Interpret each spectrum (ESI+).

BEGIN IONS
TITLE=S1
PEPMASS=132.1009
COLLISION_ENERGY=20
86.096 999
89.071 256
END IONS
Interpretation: Likely formula C6H13NO2 ([M+H]+, ion C6H14NO2+). Likely class: Carboxylic acids and derivatives. Retention 44 s.
Assigned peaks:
86.096 C5H12N+ (CH2O2 lost)
Ranked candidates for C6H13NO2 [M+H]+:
Leucine, CC(C)CC(N)C(=O)O 0.13
Isoleucine, CCC(C)C(N)C(=O)O 0.07
other 0.80

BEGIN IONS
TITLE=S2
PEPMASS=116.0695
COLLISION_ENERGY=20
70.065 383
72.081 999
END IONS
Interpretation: Likely formula C5H9NO2 ([M+H]+, ion C5H10NO2+). Retention 50 s.
Assigned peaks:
72.081 C4H10N+ (CO2 lost)
70.065 C4H8N+ (CH2O2 lost)
Ranked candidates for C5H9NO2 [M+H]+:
Proline, O=C(O)C1CCCN1 0.14
3,5-dimethyl-1,3-oxazolidin-2-one, CC1CN(C)C(=O)O1 0.05
other 0.81

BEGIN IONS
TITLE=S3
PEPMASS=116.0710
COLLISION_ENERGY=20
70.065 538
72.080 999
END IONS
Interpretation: Likely formula C5H9NO2 ([M+H]+, ion C5H10NO2+). This scan alone may not settle the call. Retention 54 s.
Assigned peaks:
72.080 C4H10N+ (CO2 lost)
70.065 C4H8N+ (CH2O2 lost)
Ranked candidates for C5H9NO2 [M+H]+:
Proline, O=C(O)C1CCCN1 0.26
3,5-dimethyl-1,3-oxazolidin-2-one, CC1CN(C)C(=O)O1 0.05
other 0.69

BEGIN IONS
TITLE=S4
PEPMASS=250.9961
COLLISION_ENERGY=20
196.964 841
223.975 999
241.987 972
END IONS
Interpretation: Likely inorganic or metal-containing ion. This scan alone may not settle the call. Retention 65 s.

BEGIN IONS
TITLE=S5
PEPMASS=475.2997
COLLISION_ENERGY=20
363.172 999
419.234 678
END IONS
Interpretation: Likely formula C28H43O4P ([M+H]+, ion C28H44O4P+). Likely class: Organic phosphoric acids and derivatives. Retention 69 s.
Assigned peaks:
419.234 C24H36O4P+ (C4H8 lost)
363.172 C20H28O4P+
Ranked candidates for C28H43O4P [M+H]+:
bis(2,4-ditert-butylphenyl) hydrogen phosphate, CC(C)(C)c1ccc(OP(=O)(O)Oc2ccc(C(C)(C)C)cc2C(C)(C)C)c(C(C)(C)C)c1 0.31
CC(C)(C)CC(C)(C)c1ccc(OP(=O)(O)Oc2ccc(C(C)(C)CC(C)(C)C)cc2)cc1 0.12
other 0.57

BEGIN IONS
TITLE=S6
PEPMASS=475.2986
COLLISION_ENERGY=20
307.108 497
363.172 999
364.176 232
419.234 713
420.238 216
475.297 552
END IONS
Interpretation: Tentatively bis(2,4-ditert-butylphenyl) hydrogen phosphate, CC(C)(C)c1ccc(OP(=O)(O)Oc2ccc(C(C)(C)C)cc2C(C)(C)C)c(C(C)(C)C)c1 (C28H43O4P, [M+H]+). Likely class: Organic phosphoric acids and derivatives. Retention 73 s.
Assigned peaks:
475.297 precursor
419.234 C24H36O4P+ (C4H8 lost)
363.172 C20H28O4P+
307.108 C16H20O4P+
Ranked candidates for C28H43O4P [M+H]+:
bis(2,4-ditert-butylphenyl) hydrogen phosphate, CC(C)(C)c1ccc(OP(=O)(O)Oc2ccc(C(C)(C)C)cc2C(C)(C)C)c(C(C)(C)C)c1 0.56
other 0.44

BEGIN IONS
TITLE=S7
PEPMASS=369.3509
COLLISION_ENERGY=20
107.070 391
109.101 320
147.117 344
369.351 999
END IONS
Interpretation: Ion formula probably C27H45+. Likely class: Steroids and steroid derivatives. This scan alone may not settle the call. Retention 74 s.
Assigned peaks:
369.351 precursor
147.117 C11H15+
109.101 C8H13+

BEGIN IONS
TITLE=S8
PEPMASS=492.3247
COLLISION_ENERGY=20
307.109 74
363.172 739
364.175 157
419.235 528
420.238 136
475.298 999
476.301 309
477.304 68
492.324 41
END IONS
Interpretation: Likely formula C28H43O4P ([M+NH4]+, ion C28H47NO4P+). Likely class: Organic phosphoric acids and derivatives. Another ion of the same compound would help confirm this. Retention 75 s.
Assigned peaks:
492.324 precursor
475.298 C28H44O4P+ (NH3 lost)
419.235 C24H36O4P+ (C4H11N lost)
363.172 C20H28O4P+
307.109 C16H20O4P+

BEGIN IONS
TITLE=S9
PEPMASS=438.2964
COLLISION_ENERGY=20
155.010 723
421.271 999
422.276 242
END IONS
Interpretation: Ion formula probably C21H45NO6P+. Another ion of the same compound would help confirm this. Retention 81 s.
Assigned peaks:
421.271 C21H42O6P+ (NH3 lost)
155.010 C3H8O5P+

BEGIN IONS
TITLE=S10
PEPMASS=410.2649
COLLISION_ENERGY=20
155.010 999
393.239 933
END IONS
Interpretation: Ion formula probably C19H41NO6P+. Another ion of the same compound would help confirm this. Retention 82 s.
Assigned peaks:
393.239 C19H38O6P+ (NH3 lost)
155.010 C3H8O5P+

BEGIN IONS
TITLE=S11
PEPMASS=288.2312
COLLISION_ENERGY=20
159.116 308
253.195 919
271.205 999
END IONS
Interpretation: Composition C19H30NO+; not identified further. Retention 82 s.
Assigned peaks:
271.205 C19H27O+ (NH3 lost)
253.195 C19H25+ (H2O + NH3 lost)
159.116 C12H15+

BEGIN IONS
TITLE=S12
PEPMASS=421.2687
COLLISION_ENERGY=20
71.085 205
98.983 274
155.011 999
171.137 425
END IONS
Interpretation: A weak lead: LPA O-18:2, C21H41O6P, [M+H]+. This scan alone may not settle the call. Retention 85 s.
Assigned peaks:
171.137 C10H19O2+
155.011 C3H8O5P+
98.983 H4O4P+
71.085 C5H11+

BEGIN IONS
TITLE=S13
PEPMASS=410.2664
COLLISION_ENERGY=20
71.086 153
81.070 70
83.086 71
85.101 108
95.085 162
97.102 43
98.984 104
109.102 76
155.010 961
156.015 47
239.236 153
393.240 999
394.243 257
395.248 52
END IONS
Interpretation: [M+NH4]+ of C19H37O6P; a weak lead is CPA(16:0/0:0), CCCCCCCCCCCCCCCC(=O)OCC1COP(=O)(O)O1 or something close to it. Likely class: Glycerophospholipids. Retention 87 s.
Assigned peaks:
393.240 C19H38O6P+ (NH3 lost)
239.236 C16H31O+
155.010 C3H8O5P+
109.102 C8H13+
98.984 H4O4P+
97.102 C7H13+
95.085 C7H11+
85.101 C6H13+
83.086 C6H11+
81.070 C6H9+
71.086 C5H11+
Ranked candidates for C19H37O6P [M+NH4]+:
CPA(16:0/0:0), CCCCCCCCCCCCCCCC(=O)OCC1COP(=O)(O)O1 0.68
other 0.32

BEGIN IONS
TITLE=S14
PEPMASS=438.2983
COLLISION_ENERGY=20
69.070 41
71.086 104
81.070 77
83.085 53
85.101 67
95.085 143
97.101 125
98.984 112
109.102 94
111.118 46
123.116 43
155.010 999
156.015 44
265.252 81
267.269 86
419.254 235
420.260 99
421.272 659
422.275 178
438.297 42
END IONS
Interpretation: A weak lead: LPA O-18:2, C21H41O6P, [M+NH4]+. Another ion of the same compound would help confirm this. Retention 87 s.
Assigned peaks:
438.297 precursor
421.272 C21H42O6P+ (NH3 lost)
267.269 C18H35O+
265.252 C18H33O+
155.010 C3H8O5P+
123.116 C9H15+
111.118 C8H15+
109.102 C8H13+
98.984 H4O4P+
97.101 C7H13+
95.085 C7H11+
85.101 C6H13+
83.085 C6H11+
81.070 C6H9+
71.086 C5H11+
69.070 C5H9+

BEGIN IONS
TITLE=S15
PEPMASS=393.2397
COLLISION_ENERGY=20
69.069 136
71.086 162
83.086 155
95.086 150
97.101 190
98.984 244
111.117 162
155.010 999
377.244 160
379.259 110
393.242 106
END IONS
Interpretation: Composition C19H38O6P+; not identified further. This scan alone may not settle the call. Retention 87 s.
Assigned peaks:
393.242 precursor
155.010 C3H8O5P+
111.117 C8H15+
98.984 H4O4P+
97.101 C7H13+
95.086 C7H11+
83.086 C6H11+
71.086 C5H11+
69.069 C5H9+
Ranked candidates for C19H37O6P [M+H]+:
CPA(16:0/0:0), CCCCCCCCCCCCCCCC(=O)OCC1COP(=O)(O)O1 0.44
other 0.56

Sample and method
Species: Homo sapiens
MS platform: Bruker Impact II QqTOF
Preparation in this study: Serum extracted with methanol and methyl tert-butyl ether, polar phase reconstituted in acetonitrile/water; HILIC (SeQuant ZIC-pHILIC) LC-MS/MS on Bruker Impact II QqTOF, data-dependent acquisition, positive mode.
Clinical group: compensated NAFLD-related cirrhosis
Material: serum
Method: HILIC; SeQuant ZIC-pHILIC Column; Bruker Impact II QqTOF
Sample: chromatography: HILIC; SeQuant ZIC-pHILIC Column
Study: Cirrhosis-related metabolomics study
Repository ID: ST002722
